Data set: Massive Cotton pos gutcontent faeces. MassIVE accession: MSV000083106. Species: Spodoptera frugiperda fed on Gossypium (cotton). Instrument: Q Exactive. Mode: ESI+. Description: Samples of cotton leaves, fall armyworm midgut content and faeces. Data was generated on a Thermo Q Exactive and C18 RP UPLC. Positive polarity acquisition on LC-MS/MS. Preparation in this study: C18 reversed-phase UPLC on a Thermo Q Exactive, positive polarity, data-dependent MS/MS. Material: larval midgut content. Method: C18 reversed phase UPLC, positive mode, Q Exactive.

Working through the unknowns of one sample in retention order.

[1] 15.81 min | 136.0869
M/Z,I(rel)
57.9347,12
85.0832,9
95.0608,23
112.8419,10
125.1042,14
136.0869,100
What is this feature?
Composition C7H10N3+; not identified further.

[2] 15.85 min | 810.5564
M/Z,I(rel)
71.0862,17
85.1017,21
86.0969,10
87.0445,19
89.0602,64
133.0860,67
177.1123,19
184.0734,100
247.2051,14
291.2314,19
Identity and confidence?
Low-mass fragments fit 89.0602 C4H9O2+, 87.0445 C4H7O2+, 86.0969 C5H12N+, 85.1017 C6H13+, 71.0862 C5H11+.

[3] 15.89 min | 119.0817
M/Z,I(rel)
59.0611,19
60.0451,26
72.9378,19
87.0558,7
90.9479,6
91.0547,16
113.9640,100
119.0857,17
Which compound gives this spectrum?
Best ion formula, uncertain: C4H11N2O2+. Another ion of the same compound would help confirm this. Some main peaks are unassigned, so the spectrum may be mixed.

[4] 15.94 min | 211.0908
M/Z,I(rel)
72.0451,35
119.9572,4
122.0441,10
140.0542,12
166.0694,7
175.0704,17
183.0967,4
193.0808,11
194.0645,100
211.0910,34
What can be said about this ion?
Candidate ion formulas, none certain: C10H15N2OS+ (score 0.50, explains 53%). Neutral losses: NH3 to 194.0645, H2O to 193.0808, 2 H2O to 175.0704. Low-mass fragments fit 72.0451 C3H6NO+.

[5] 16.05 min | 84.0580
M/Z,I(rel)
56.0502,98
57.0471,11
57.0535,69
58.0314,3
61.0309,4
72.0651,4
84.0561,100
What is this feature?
Ion C3H6N3+, likely [M+H]+ of C3H5N3; structure open.

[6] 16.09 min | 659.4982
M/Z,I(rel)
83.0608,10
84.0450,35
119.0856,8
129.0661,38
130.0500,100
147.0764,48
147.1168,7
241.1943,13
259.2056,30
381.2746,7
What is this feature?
Low-mass fragments fit 147.1168 C11H15+, 147.0764 C5H11N2O3+, 130.0500 C5H8NO3+, 129.0661 C5H9N2O2+, 119.0856 C9H11+, 84.0450 C4H6NO+, 83.0608 C4H7N2+.

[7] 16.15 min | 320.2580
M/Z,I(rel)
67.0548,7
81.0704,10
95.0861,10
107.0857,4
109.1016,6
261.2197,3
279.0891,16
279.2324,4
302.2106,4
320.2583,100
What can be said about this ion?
Best ion formula, uncertain: C20H34NO2+.

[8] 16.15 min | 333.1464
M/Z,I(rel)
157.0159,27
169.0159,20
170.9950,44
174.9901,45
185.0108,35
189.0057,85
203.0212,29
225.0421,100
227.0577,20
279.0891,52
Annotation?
Likely metal adduct ion. (p = 0.83)

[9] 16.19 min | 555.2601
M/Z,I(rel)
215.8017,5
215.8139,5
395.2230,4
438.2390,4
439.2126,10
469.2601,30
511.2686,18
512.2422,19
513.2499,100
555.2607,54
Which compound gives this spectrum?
Neutral losses: C2H2O to 513.2499, C3H2O3 to 469.2601.

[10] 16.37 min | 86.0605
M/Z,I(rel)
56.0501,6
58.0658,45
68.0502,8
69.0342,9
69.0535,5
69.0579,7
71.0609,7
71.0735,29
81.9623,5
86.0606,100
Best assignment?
Best ion formula, uncertain: C4H8NO+. (p = 0.68).
Assigned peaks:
- 56.0501 C3H6N+ (loss of CH2O)
- 58.0658 C3H8N+ (loss of CO)
- 68.0502 C4H6N+ (loss of H2O)
- 69.0342 C4H5O+ (loss of NH3)
- 86.0606 precursor

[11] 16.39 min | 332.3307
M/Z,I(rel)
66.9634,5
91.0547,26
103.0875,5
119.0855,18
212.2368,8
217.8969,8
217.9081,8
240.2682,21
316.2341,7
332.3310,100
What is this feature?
[M]+ of C23H42N; probably Benzyl-dimethyl-tetradecylammonium, CCCCCCCCCCCCCC[N+](C)(C)Cc1ccccc1 or a near isomer. (p = 0.88).
Chance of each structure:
- Benzyl-dimethyl-tetradecylammonium, CCCCCCCCCCCCCC[N+](C)(C)Cc1ccccc1 as [M]+ (0.39)
- N-(1-phenylpropan-2-yl)tetradecan-1-amine, CCCCCCCCCCCCCCNC(C)Cc1ccccc1 as [M+H]+ (0.04)
- none of these (0.57)
Assigned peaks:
- 91.0547 C7H7+
- 119.0855 C9H11+
- 240.2682 C16H34N+ (loss of C7H8)
- 332.3310 precursor

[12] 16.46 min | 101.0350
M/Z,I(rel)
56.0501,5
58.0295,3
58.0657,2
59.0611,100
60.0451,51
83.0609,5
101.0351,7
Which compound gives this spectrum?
Best ion formula, uncertain: C3H5N2O2+. Some main peaks are unassigned, so the spectrum may be mixed.

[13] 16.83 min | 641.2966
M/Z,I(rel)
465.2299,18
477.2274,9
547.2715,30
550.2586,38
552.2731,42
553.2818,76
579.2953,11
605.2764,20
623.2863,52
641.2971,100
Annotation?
Ion C36H41N4O7+, likely [M+H]+ of C36H40N4O7; structure open. (p = 0.75).
Assigned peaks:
- 477.2274 C29H33O6+
- 552.2731 C30H38N3O7+ (loss of C6H3N)
- 553.2818 C33H37N4O4+ (loss of C3H4O3)
- 605.2764 C36H37N4O5+ (loss of 2 H2O)
- 623.2863 C36H39N4O6+ (loss of H2O)
- 641.2971 precursor

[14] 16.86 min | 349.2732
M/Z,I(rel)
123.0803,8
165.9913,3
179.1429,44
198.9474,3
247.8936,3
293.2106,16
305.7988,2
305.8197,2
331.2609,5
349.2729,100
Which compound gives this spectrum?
Ion C22H37O3+, likely [M+H]+ of C22H36O3; structure open. A better scan would help confirm this. (p = 0.89).
Chance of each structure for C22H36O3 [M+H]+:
- 12,15-Epoxy-13,14-dimethyleicosa-10,12,14-trienoic acid, CCCCCc1oc(C=CCCCCCCCCC(=O)O)c(C)c1C (0.45)
- 10-(4-octylfuran-3-yl)dec-8-enoic acid, CCCCCCCCc1cocc1CC=CCCCCCCC(=O)O (0.04)
- none of these (0.51)
Assigned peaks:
- 123.0803 C8H11O+
- 179.1429 C12H19O+
- 349.2729 precursor

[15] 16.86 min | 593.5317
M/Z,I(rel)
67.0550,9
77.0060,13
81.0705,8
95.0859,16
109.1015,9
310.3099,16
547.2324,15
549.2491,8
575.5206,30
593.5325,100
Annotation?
Low-mass fragments fit 109.1015 C8H13+, 95.0859 C7H11+, 81.0705 C6H9+, 67.0550 C5H7+.
